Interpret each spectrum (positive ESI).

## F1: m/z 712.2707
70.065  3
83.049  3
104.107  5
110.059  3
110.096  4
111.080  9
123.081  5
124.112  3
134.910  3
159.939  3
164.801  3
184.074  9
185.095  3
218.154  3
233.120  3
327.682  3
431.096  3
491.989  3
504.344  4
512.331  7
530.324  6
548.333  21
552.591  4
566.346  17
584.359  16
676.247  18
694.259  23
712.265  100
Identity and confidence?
Losses from the precursor: 2 H2O to 676.247. Fragments with one fitting formula: 111.080 C7H11O+, 110.096 C7H12N+, 104.107 C5H14NO+, 83.049 C5H7O+, 70.065 C4H8N+. Possible markers: 104.107 (choline). Elutes at 7.2 min.

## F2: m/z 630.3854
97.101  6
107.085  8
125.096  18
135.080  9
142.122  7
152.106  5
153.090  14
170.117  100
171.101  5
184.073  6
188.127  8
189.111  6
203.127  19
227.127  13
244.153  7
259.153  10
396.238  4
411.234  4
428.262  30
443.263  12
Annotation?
Ion formula probably C33H52N5O7+. Elutes at 9.4 min.
Structure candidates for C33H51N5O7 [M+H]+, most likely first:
CCCCCC=CC(=O)NC(Cc1ccc(O)cc1)C(=O)NC(C=CC(=O)OCC)CCCNC(=NC)NC(=O)OC(C)(C)C (14%)
other (86%)
Fragment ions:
97.101 C7H13+
107.085 C8H11+
125.096 C8H13O+
135.080 C9H11O+
142.122 C8H16NO+
152.106 C9H14NO+
153.090 C9H13O2+
170.117 C9H16NO2+
171.101 C9H15O3+
188.127 C9H18NO3+
189.111 C9H17O4+
203.127 C10H19O4+
227.127 C12H19O4+
244.153 C12H22NO4+
259.153 C13H23O5+
396.238 C22H30N5O2+
443.263 C24H35N4O4+

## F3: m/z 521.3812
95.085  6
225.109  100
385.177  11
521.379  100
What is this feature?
Fragments with one fitting formula: 95.085 C7H11+. Candidate ion formulas, none certain: C29H54NaO6+ 0.13. Elutes at 11.6 min.

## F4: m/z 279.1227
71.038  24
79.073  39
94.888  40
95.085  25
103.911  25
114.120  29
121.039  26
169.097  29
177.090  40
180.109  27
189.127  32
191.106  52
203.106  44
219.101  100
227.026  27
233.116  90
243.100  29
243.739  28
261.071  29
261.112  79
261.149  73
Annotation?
Ion formula C15H19O5+; adduct and structure open. Elutes at 16.0 min.

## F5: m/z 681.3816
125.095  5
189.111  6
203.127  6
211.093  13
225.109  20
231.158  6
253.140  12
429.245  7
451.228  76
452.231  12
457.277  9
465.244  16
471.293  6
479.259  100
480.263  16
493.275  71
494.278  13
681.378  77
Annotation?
Fragments with one fitting formula: 125.095 C8H13O+. Elutes at 10.4 min.

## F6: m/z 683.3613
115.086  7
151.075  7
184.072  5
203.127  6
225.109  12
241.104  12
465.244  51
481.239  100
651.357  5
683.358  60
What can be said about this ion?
Fragments with one fitting formula: 151.075 C9H11O2+, 115.086 C5H11N2O+. Candidate ion formulas, none certain: C31H51N6O11+ 0.10. Elutes at 9.7 min.

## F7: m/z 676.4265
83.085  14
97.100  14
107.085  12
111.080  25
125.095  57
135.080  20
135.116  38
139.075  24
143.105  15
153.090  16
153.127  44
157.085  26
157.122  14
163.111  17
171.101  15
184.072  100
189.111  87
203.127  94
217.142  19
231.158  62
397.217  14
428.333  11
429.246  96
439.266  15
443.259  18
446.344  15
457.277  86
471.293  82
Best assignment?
Fragments with one fitting formula: 171.101 C9H15O3+, 163.111 C11H15O+, 157.122 C9H17O2+, 157.085 C8H13O3+, 153.127 C10H17O+, 139.075 C8H11O2+, 135.116 C10H15+, 135.080 C9H11O+, 125.095 C8H13O+, 111.080 C7H11O+, 107.085 C8H11+, 97.100 C7H13+, 83.085 C6H11+. Elutes at 10.4 min.

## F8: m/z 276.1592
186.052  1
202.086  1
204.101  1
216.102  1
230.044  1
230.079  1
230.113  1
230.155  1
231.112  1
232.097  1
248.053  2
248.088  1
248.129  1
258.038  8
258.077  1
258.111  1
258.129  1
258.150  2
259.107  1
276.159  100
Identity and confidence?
Ion formula probably C16H22NO3+. This spectrum alone may not be enough to confirm it. Elutes at 2.4 min.

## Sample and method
Source given for the study: environmental samples
Mass spectrometer: LTQ Orbitrap Elite
Study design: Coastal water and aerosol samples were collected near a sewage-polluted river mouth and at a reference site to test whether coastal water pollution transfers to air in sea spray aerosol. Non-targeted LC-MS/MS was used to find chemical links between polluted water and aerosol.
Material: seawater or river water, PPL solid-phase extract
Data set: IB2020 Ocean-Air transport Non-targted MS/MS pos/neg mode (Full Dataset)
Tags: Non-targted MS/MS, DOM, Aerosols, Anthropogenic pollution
